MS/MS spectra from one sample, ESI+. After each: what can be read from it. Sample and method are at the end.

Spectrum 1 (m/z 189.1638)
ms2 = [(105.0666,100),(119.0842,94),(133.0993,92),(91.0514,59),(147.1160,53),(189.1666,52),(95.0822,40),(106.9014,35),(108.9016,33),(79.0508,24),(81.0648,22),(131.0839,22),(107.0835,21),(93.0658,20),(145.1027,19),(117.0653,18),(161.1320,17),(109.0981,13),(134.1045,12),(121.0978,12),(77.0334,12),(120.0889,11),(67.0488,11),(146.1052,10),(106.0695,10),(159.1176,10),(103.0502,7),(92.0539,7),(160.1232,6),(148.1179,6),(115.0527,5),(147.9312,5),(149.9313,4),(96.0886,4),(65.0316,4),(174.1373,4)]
Unassigned. Retention 273 s.

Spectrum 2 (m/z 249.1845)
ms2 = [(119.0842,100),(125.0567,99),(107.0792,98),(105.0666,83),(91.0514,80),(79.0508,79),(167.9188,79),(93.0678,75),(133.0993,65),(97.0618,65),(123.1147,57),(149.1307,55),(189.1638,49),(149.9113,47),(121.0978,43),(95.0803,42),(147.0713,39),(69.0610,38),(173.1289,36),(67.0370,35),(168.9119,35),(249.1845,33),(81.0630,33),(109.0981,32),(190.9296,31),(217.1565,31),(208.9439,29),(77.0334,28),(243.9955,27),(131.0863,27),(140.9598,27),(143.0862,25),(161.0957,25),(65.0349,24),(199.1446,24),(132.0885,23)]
Best ion formula, uncertain: C16H25O2+. Some main peaks are unassigned, so the spectrum may be mixed. Retention 282 s.

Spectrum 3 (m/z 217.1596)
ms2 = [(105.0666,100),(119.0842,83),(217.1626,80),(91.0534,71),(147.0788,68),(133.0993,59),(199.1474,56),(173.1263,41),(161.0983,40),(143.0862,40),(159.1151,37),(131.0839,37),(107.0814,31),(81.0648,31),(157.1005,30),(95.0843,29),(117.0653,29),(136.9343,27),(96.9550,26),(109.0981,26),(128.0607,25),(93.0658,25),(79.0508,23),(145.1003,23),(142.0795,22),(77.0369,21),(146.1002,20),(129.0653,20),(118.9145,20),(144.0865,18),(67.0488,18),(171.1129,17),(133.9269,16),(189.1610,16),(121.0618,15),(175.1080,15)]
Precursor loses C4H8 to 161.0983. Retention 278 s.

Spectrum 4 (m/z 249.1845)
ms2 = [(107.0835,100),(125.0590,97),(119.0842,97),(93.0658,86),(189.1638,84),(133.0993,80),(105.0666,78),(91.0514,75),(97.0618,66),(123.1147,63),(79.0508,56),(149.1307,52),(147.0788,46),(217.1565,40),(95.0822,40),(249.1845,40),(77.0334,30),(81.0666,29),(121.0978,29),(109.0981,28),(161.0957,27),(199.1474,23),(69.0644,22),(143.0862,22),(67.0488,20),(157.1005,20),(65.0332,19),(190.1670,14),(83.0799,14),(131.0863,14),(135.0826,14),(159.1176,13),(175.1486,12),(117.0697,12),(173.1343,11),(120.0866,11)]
The ion is C16H25O2+. A better scan would help confirm this. Some main peaks are unassigned, so the spectrum may be mixed. Retention 277 s.

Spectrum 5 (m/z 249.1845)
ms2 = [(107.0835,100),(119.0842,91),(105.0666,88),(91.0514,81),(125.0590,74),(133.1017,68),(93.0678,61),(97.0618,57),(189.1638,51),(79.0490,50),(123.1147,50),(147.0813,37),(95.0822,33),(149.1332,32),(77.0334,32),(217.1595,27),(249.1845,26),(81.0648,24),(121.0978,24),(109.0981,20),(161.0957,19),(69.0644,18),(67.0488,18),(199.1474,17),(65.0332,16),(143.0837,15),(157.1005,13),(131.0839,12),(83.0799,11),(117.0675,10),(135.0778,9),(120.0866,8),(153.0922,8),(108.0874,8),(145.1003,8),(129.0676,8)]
The ion is C16H25O2+. Some main peaks are unassigned, so the spectrum may be mixed. Retention 271 s.

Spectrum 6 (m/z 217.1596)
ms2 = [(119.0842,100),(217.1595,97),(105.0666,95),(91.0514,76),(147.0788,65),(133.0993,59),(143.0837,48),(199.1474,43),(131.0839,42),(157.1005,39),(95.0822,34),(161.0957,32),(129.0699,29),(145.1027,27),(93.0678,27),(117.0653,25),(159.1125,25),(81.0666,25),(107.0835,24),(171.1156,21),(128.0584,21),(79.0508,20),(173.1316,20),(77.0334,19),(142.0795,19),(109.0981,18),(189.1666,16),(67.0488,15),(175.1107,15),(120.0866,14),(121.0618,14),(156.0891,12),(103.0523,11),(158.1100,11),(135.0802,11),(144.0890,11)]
Best ion formula, uncertain: C15H21O+. This ion alone may not settle the call. Some main peaks are unassigned, so the spectrum may be mixed. Retention 275 s.

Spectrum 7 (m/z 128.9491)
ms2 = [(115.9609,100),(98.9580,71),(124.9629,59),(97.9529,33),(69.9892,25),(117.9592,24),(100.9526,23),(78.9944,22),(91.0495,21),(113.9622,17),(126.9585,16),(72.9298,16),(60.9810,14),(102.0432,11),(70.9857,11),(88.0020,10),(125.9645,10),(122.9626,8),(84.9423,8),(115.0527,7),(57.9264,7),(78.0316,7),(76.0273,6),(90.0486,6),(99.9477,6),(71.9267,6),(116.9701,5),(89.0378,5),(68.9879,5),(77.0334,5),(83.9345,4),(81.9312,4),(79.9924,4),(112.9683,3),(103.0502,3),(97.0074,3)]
Likely inorganic or metal-containing ion. Retention 279 s.

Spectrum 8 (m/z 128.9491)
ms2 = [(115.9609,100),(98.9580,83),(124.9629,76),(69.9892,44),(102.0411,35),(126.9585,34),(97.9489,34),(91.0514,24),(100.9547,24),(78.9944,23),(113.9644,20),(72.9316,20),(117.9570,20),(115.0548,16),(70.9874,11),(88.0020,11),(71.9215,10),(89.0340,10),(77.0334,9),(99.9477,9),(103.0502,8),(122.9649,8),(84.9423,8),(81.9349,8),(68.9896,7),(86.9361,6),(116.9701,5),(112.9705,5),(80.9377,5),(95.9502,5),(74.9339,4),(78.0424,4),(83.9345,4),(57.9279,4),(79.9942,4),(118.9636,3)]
Likely inorganic or metal-containing ion. Retention 280 s.

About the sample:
Species: Tasmannia piperita
Acquired on: Xevo G2 XS Tof
Study design: Metabolomics profiling of an extract of the plant Tasmannia piperita, studied as a natural fungicide. Runs include data-dependent acquisitions of different extract preparations and acquisitions at different collision energy ramps.
Preparation in this study: Plant extract analysed by UPLC-QTOF (Xevo G2 XS) in data-dependent acquisition mode.
Material: plant extract
Method: collision energy ramp 15-30 V
Title: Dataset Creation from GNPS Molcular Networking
